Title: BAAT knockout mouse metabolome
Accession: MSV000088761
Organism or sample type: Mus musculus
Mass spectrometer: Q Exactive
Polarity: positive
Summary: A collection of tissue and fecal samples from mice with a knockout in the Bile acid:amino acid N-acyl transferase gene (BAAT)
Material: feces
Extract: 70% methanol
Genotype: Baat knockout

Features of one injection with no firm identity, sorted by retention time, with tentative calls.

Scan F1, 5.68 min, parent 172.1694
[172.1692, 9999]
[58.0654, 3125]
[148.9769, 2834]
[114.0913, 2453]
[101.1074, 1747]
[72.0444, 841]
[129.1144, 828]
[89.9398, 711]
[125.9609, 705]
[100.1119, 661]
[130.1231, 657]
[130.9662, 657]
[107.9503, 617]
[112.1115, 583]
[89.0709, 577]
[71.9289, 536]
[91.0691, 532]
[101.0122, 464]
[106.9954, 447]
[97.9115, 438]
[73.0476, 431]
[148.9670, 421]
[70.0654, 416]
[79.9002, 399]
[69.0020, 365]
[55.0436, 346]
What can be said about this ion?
Tentatively WS-23, CNC(=O)C(C)(C(C)C)C(C)C (C10H21NO, [M+H]+).

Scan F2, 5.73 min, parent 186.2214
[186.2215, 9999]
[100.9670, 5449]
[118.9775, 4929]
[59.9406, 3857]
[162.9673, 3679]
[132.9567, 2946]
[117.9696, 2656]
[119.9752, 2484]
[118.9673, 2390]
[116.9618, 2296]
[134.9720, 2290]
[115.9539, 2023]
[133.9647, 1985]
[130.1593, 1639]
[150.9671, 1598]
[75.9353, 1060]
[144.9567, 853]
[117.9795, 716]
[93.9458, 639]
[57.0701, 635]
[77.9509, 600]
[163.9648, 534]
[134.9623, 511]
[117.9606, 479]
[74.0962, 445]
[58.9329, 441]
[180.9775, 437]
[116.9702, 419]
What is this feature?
The ion is C12H28N+. Some main peaks are unassigned, so the spectrum may be mixed.

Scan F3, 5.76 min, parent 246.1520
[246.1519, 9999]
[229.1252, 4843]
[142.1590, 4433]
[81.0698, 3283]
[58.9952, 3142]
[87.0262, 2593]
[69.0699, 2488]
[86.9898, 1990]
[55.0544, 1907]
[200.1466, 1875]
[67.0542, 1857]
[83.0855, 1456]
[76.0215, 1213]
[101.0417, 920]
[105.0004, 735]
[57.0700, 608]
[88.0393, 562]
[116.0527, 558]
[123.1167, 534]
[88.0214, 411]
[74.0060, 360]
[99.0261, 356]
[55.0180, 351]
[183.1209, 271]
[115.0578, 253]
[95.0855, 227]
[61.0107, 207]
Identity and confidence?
[M+H]+ of C12H23NO2S, probably 2-octyl-1,3-thiazolidine-4-carboxylic acid, CCCCCCCCC1NC(C(=O)O)CS1. Likely class: Carboxylic acids and derivatives. Estimated probability 0.70.
Fragment ions: 246.1519: C12H24NO2S+ (precursor); 229.1252: C12H21O2S+ (NH3 lost); 200.1466: C11H22NS+ (CH2O2 lost); 183.1209: C11H19S+ (CH5NO2 lost); 142.1590: C9H20N+; 123.1167: C9H15+; 116.0527: C5H10NS+; 115.0578: C6H11S+; 105.0004: C3H5O2S+; 101.0417: C5H9S+; 99.0261: C5H7S+; 95.0855: C7H11+; 88.0393: C3H6NO2+; 88.0214: C3H6NS+; 87.0262: C4H7S+; 86.9898: C3H3OS+; 83.0855: C6H11+; 81.0698: C6H9+; 76.0215: C2H6NS+; 74.0060: C2H4NS+; 69.0699: C5H9+; 67.0542: C5H7+; 61.0107: C2H5S+; 58.9952: C2H3S+; 57.0700: C4H9+; 55.0544: C4H7+; 55.0180: C3H3O+
Ranked candidates for C12H23NO2S [M+H]+: 0.70 2-octyl-1,3-thiazolidine-4-carboxylic acid, CCCCCCCCC1NC(C(=O)O)CS1; 0.30 something else

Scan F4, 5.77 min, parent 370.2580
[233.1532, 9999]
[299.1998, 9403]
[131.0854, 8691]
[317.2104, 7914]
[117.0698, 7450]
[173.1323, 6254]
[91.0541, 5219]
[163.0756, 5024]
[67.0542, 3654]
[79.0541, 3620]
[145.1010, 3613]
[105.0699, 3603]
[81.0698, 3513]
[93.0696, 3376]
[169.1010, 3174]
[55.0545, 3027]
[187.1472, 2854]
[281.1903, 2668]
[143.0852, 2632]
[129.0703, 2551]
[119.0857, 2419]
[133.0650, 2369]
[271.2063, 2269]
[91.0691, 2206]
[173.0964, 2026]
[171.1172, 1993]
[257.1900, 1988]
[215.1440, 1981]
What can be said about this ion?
The ion is C20H36NO5+. Estimated probability 1.00.
Fragment ions: 317.2104: C20H29O3+ (2 H2O + NH3 lost); 299.1998: C20H27O2+ (H9NO3 lost); 281.1903: C20H25O+ (H11NO4 lost); 271.2063: C19H27O+ (CH9NO4 lost); 257.1900: C18H25O+; 187.1472: C14H19+; 173.1323: C13H17+; 173.0964: C12H13O+; 171.1172: C13H15+; 169.1010: C13H13+; 163.0756: C10H11O2+; 145.1010: C11H13+; 143.0852: C11H11+; 133.0650: C9H9O+; 131.0854: C10H11+; 129.0703: C10H9+; 119.0857: C9H11+; 117.0698: C9H9+; 105.0699: C8H9+; 93.0696: C7H9+; 91.0541: C7H7+; 81.0698: C6H9+; 79.0541: C6H7+; 67.0542: C5H7+; 55.0545: C4H7+

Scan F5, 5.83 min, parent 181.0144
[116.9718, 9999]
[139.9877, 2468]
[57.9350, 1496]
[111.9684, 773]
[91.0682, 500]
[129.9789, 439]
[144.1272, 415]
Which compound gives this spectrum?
Reads as inorganic or metal-containing ion. Estimated probability 0.80.

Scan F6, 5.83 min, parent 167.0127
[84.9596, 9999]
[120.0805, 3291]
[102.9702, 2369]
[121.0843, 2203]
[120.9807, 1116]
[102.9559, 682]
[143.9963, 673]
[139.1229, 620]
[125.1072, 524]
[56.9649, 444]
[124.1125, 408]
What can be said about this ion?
Reads as calcium adduct ion (CaC5H7N2O2+). Estimated probability 0.86.

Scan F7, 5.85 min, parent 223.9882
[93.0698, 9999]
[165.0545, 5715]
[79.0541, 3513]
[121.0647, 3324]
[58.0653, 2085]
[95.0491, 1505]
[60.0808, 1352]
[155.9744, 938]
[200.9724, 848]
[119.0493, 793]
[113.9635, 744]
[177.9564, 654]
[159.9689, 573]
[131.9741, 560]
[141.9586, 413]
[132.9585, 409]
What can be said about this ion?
Reads as inorganic or metal-containing ion. A better scan would help confirm this. Estimated probability 0.78.

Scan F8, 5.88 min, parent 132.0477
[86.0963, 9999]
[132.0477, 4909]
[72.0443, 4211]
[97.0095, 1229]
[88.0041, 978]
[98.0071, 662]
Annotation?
Mass differences fit H2O + NH3 to 97.0095. Fragments with one fitting formula: 72.0443 C3H6NO+.

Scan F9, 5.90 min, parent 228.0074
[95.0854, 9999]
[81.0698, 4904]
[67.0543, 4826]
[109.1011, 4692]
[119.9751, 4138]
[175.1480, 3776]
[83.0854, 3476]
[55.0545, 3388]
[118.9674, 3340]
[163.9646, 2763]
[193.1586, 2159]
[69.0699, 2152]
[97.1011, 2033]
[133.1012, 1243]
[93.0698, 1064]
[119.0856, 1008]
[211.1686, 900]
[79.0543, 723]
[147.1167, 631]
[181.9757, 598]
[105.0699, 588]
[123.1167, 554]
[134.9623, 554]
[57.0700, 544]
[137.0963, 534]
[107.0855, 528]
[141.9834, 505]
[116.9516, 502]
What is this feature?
Reads as inorganic or metal-containing ion. A better scan would help confirm this. Estimated probability 0.78.

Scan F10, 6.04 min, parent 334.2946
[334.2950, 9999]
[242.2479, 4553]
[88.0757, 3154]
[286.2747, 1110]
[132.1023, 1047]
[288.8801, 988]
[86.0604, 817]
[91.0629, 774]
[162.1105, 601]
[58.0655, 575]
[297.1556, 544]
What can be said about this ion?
Ion formula probably C18H40NO4+. Estimated probability 0.73.
Fragment ions: 334.2950: C18H40NO4+ (precursor); 286.2747: C17H36NO2+ (CH4O2 lost); 242.2479: C15H32NO+ (C3H8O3 lost); 132.1023: C6H14NO2+; 88.0757: C4H10NO+; 86.0604: C4H8NO+; 58.0655: C3H8N+

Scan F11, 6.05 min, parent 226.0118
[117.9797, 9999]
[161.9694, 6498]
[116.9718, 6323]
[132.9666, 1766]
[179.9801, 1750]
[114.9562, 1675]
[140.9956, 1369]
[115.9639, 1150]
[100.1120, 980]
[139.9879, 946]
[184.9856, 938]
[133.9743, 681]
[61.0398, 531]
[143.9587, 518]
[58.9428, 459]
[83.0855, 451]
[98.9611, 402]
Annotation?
Reads as inorganic or metal-containing ion. Estimated probability 0.80.

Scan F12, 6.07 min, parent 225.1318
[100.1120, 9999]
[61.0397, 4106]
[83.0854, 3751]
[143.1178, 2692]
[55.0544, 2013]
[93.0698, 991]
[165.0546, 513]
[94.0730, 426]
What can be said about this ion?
Fragments with one fitting formula: 143.1178 C7H15N2O+, 100.1120 C6H14N+, 93.0698 C7H9+, 83.0854 C6H11+, 55.0544 C4H7+.

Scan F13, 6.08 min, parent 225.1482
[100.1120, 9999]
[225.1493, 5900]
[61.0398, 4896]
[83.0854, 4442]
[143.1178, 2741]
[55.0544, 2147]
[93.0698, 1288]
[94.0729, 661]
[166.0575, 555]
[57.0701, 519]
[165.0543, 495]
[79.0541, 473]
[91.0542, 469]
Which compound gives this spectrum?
Ion formula probably C13H21O3+. A better scan would help confirm this.

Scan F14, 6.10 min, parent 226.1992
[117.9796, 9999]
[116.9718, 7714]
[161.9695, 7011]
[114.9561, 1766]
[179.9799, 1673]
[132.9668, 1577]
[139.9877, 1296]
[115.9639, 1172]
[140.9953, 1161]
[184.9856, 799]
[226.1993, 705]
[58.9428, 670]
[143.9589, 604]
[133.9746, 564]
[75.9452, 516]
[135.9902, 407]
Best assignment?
Ion formula probably C13H25N2O+. What was isolated is the M+1 isotope of that ion.

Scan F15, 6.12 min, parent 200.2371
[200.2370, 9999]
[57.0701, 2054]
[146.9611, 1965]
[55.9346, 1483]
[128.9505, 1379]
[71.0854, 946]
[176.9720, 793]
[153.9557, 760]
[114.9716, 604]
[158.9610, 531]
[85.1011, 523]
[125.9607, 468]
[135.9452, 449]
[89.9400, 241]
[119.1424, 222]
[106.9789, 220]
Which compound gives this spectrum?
The ion is C13H30N+.

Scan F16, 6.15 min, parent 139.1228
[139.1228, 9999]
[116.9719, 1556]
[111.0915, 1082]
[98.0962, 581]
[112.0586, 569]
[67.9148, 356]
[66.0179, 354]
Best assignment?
The ion is C8H15N2+. A better scan would help confirm this.

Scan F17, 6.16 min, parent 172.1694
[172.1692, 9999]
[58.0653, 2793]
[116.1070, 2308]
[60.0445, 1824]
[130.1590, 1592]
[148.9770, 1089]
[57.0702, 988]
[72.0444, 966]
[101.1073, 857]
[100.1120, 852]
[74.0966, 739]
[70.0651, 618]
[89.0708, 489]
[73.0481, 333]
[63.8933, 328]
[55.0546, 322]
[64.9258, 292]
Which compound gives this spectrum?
Tentatively N,N-Dibutylacetamide, CCCCN(CCCC)C(C)=O (C10H21NO, [M+H]+). Estimated probability 0.61.
Fragment ions: 172.1692: C10H22NO+ (precursor); 130.1590: C8H20N+ (C2H2O lost); 116.1070: C6H14NO+ (C4H8 lost); 100.1120: C6H14N+ (C4H8O lost); 74.0966: C4H12N+ (C6H10O lost); 72.0444: C3H6NO+; 70.0651: C4H8N+; 60.0445: C2H6NO+; 58.0653: C3H8N+; 57.0702: C4H9+; 55.0546: C4H7+
Ranked candidates for C10H21NO [M+H]+: 0.61 N,N-Dibutylacetamide, CCCCN(CCCC)C(C)=O; 0.39 something else

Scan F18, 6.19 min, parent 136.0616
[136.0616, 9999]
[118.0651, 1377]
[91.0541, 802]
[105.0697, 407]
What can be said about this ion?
Ion formula probably C5H6N5+.

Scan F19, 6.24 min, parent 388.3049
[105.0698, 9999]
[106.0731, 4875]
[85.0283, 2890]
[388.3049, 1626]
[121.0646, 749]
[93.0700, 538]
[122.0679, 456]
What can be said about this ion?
Ion formula probably C21H42NO5+. A better scan would help confirm this. Estimated probability 0.86.
Fragment ions: 388.3049: C21H42NO5+ (precursor); 121.0646: C8H9O+; 105.0698: C8H9+; 93.0700: C7H9+; 85.0283: C4H5O2+
